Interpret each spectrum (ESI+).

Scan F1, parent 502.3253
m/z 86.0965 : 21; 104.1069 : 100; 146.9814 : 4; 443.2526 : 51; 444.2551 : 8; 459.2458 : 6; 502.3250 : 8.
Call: C24H50NNaO6P+; most likely C24H50NO6P as [M+Na]+. No structure assigned. Estimated probability 1.00. Retention 384 s.
Peak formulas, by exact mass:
  m/z 502.3250 C24H50NNaO6P+ (precursor)
  m/z 443.2526 C21H41NaO6P+ loss of C3H9N
  m/z 104.1069 C5H14NO+
  m/z 86.0965 C5H12N+

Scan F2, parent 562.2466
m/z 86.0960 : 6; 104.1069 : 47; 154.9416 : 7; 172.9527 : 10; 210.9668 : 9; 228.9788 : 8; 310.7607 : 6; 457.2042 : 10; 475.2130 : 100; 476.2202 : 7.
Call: By mass alone: 104.1069 C5H14NO+, 86.0960 C5H12N+. Retention 385 s.

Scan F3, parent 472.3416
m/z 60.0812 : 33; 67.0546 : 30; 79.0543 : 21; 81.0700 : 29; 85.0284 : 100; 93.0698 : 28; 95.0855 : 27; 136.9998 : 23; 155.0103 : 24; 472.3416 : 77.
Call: Ion formula probably C29H46NO4+. Estimated probability 0.83. Retention 386 s.
Peak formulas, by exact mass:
  m/z 472.3416 C29H46NO4+ (precursor)
  m/z 95.0855 C7H11+
  m/z 93.0698 C7H9+
  m/z 85.0284 C4H5O2+
  m/z 81.0700 C6H9+
  m/z 79.0543 C6H7+
  m/z 67.0546 C5H7+
  m/z 60.0812 C3H10N+

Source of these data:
Source: Mus musculus
Acquired on: Q Exactive
Study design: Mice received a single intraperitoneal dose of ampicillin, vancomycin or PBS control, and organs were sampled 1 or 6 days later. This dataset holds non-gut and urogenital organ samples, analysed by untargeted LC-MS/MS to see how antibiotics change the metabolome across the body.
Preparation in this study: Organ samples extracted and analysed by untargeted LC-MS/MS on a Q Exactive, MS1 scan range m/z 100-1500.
This injection: material: lung; sex: female
Data set: ABX 3D Mouse Plates 22-28
Tags: 3DMouse
